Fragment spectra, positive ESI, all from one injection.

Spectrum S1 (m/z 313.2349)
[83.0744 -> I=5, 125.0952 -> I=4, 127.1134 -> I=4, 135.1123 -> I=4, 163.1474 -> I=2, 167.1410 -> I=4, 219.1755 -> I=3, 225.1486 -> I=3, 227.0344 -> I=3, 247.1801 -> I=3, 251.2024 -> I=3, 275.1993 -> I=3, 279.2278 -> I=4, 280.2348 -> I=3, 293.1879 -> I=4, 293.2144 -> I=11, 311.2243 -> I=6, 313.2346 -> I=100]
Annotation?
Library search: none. No confident formula. Small ions: 163.1474 C12H19+, 135.1123 C5H15N2O2+. Observed at 354 s.

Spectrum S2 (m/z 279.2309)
[81.0683 -> I=32, 93.0688 -> I=9 C7H9+, 95.0851 -> I=52 C7H11+, 96.0876 -> I=5, 109.0634 -> I=10, 109.1012 -> I=78 C8H13+, 110.1038 -> I=10, 121.1005 -> I=5 C9H13+, 123.1151 -> I=46, 135.1126 -> I=5, 137.1331 -> I=6 C10H17+, 145.0974 -> I=5, 149.1295 -> I=7, 150.1327 -> I=6, 153.0852 -> I=6, 159.0094 -> I=6, 172.1390 -> I=6, 181.1192 -> I=6, 194.0310 -> I=5, 195.1322 -> I=13, 202.1058 -> I=6, 205.1637 -> I=9, 209.1547 -> I=6, 223.1682 -> I=12 C14H23O2+ loss of C4H8, 248.0861 -> I=7, 260.3174 -> I=6, 261.2299 -> I=11, 279.2313 -> I=100 precursor]
Identity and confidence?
The ion is C18H31O2+. A better scan would help confirm this. Confidence 0.97. Observed at 351 s.

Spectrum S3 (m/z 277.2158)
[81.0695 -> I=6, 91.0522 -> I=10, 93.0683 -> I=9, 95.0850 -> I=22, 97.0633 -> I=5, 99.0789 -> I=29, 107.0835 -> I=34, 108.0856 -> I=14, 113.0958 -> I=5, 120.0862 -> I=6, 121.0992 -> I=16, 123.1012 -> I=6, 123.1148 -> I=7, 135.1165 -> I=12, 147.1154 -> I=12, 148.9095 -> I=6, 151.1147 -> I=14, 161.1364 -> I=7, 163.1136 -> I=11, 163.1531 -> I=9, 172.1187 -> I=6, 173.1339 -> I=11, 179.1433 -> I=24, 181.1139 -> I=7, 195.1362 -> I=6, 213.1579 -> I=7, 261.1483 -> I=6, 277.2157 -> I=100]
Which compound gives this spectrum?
The ion is C18H29O2+. A better scan would help confirm this. Observed at 366 s.

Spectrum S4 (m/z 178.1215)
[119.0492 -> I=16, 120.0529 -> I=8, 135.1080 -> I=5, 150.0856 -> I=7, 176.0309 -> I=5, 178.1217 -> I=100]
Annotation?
The ion is C11H16NO+. A better scan would help confirm this. Observed at 349 s.

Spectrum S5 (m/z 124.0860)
[96.9616 -> I=4, 107.0609 -> I=4 C6H7N2+ loss of NH3, 124.0864 -> I=100 precursor]
What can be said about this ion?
Likely formula C6H9N3 ([M+H]+, ion C6H10N3+). A better scan would help confirm this. Confidence 0.84. Observed at 349 s.
Structure candidates for C6H9N3 [M+H]+, most likely first: 1,2,3,3a-tetrahydrocyclopenta[c]pyrazol-3-amine, NC1NNC2=CC=CC21, p=0.21 | (1-methyl-4-pyridinylidene)hydrazine, Cn1ccc(=NN)cc1, p=0.10 | benzene-1,3,5-triamine, Nc1cc(N)cc(N)c1, p=0.08 | benzene-1,2,4-triamine, Nc1ccc(N)c(N)c1, p=0.06 | something else, p=0.55

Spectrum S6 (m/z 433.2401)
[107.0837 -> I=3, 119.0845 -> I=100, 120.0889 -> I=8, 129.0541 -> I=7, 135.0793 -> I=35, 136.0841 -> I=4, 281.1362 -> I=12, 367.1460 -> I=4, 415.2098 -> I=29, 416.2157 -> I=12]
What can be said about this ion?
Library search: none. No confident formula. Small ions: 119.0845 C9H11+. Observed at 316 s.

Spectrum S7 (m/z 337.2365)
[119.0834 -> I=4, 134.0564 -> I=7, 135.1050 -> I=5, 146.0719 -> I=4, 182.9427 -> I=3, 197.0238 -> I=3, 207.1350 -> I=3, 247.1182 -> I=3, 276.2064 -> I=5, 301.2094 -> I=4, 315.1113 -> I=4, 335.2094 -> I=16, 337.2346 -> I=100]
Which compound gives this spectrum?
The ion is C20H33O4+. A better scan would help confirm this. Observed at 334 s.

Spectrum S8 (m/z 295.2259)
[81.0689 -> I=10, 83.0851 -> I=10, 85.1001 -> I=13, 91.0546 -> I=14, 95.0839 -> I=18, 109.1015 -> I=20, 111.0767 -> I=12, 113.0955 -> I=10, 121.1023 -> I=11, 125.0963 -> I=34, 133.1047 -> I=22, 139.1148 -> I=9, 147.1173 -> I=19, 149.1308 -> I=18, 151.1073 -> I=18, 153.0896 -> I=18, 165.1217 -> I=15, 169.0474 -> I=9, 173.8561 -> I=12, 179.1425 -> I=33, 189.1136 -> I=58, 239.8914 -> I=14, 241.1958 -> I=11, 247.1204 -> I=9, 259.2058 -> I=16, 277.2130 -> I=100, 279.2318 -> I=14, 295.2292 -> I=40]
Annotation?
The ion is C18H31O3+. A better scan would help confirm this. Observed at 321 s.

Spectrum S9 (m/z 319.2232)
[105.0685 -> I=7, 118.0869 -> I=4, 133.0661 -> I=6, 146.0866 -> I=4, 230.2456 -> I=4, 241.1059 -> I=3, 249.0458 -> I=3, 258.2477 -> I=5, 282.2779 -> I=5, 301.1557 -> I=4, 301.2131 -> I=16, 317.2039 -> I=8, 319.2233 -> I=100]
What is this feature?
Best ion formula, uncertain: C18H32NaO3+. A better scan would help confirm this. Observed at 358 s.

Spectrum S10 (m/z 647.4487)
[127.0394 -> I=7 C6H7O3+, 133.0912 -> I=9, 145.0986 -> I=9, 148.1059 -> I=7, 171.1158 -> I=7 C13H15+, 230.2420 -> I=10, 236.1542 -> I=7, 257.0956 -> I=8, 271.1703 -> I=12 C18H23O2+, 296.1422 -> I=8, 300.8297 -> I=8, 305.1606 -> I=7 C14H25O7+, 331.1889 -> I=7, 333.2082 -> I=13, 334.2026 -> I=7, 335.1654 -> I=32, 335.2180 -> I=100 C18H32NaO4+, 336.2169 -> I=21, 337.2256 -> I=7, 353.1725 -> I=13, 357.1444 -> I=10, 485.3058 -> I=8 C24H46NaO8+, 543.0681 -> I=8, 583.0723 -> I=10, 598.1492 -> I=9, 644.0358 -> I=16, 644.3873 -> I=8, 645.4067 -> I=10]
Annotation?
Best ion formula, uncertain: C36H64NaO8+. Confidence 0.70. Observed at 326 s.

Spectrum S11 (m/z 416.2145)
[119.0846 -> I=100 C9H11+, 120.0883 -> I=10, 135.0799 -> I=14 C9H11O+]
Which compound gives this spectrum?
Best ion formula, uncertain: C17H30N5O7+. The call may need more than this one scan. Confidence 0.55. Observed at 315 s.

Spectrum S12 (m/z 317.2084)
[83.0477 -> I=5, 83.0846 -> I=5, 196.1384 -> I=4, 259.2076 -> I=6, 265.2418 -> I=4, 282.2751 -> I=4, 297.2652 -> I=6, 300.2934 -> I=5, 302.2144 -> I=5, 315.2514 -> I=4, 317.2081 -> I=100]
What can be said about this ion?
The ion is C18H30NaO3+. Another ion of the same compound would help confirm this. Observed at 364 s.

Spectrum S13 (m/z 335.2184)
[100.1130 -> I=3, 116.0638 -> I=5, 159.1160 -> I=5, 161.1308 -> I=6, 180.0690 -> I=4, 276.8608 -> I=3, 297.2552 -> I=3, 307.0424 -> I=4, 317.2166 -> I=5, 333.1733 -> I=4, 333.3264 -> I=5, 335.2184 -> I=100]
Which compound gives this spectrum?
Best ion formula, uncertain: C18H32NaO4+. A better scan would help confirm this. Observed at 322 s.

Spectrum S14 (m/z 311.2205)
[79.0545 -> I=5 C6H7+, 81.0701 -> I=3, 91.0519 -> I=4, 97.1006 -> I=5 C7H13+, 99.0811 -> I=6 C6H11O+, 125.0941 -> I=9, 135.0826 -> I=3, 151.1105 -> I=4, 193.1154 -> I=4, 211.1345 -> I=8, 212.1303 -> I=6, 257.1932 -> I=3, 275.2049 -> I=4, 293.1638 -> I=4, 293.2106 -> I=100 C18H29O3+ loss of H2O, 294.2113 -> I=32, 295.2141 -> I=4]
What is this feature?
Likely formula C18H30O4 ([M+H]+, ion C18H31O4+). Confidence 0.82. Observed at 344 s.

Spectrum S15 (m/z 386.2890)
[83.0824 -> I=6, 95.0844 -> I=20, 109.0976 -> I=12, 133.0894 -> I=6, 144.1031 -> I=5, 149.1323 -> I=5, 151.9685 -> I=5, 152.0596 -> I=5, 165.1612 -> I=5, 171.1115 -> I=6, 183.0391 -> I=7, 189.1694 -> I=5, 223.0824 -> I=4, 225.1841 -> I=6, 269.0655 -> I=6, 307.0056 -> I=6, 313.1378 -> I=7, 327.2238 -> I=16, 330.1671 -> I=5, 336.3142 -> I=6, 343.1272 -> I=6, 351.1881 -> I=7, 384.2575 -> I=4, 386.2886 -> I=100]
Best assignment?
Best ion formula, uncertain: C21H40NO5+. A better scan would help confirm this. Observed at 318 s.

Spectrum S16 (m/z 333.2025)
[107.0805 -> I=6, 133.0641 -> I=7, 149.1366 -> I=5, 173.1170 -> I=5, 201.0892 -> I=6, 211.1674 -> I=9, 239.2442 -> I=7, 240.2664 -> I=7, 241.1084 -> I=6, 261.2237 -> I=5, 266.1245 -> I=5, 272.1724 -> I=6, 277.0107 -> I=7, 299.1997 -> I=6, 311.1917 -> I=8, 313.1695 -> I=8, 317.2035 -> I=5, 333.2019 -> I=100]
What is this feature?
Best ion formula, uncertain: C18H30NaO4+. Another ion of the same compound would help confirm this. Observed at 342 s.

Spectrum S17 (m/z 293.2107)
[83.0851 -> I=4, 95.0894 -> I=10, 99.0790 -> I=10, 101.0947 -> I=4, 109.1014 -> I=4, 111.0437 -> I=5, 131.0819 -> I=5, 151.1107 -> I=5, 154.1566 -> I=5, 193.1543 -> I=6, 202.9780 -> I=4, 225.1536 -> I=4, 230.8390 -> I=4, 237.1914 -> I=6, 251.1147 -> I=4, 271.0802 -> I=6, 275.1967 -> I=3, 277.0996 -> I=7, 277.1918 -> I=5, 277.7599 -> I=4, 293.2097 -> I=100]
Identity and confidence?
The ion is C18H29O3+. A better scan would help confirm this. Observed at 332 s.

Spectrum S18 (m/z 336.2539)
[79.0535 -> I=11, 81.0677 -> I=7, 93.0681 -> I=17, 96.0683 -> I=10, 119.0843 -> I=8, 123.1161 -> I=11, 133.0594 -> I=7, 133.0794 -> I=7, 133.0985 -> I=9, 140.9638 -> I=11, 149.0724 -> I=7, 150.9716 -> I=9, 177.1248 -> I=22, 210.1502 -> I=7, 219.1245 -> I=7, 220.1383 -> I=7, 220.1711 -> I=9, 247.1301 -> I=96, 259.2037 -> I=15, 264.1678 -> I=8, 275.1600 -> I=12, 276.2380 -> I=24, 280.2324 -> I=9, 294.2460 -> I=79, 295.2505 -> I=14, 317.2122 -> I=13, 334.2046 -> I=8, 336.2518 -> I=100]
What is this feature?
Best ion formula, uncertain: C20H34NO3+. Some main peaks are unassigned, so the spectrum may be mixed. Observed at 364 s.

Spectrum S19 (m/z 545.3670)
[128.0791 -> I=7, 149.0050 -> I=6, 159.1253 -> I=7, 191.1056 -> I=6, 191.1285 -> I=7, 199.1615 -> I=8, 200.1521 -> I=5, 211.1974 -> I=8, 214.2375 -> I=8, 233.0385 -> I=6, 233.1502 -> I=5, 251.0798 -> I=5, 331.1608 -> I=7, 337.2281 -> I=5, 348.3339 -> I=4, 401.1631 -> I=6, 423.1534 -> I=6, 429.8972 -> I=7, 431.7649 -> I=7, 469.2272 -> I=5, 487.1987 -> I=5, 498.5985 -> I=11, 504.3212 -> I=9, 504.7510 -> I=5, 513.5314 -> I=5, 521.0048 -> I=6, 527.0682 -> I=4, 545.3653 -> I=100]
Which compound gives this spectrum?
Best ion formula, uncertain: C27H54NaO9+. Another ion of the same compound would help confirm this. Observed at 343 s.

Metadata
Source: Homo sapiens
Acquired on: maXis
Study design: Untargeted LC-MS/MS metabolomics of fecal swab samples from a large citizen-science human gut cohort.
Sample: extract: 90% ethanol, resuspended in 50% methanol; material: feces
Title: AmericanGut3K dataset
Tags: Fecal
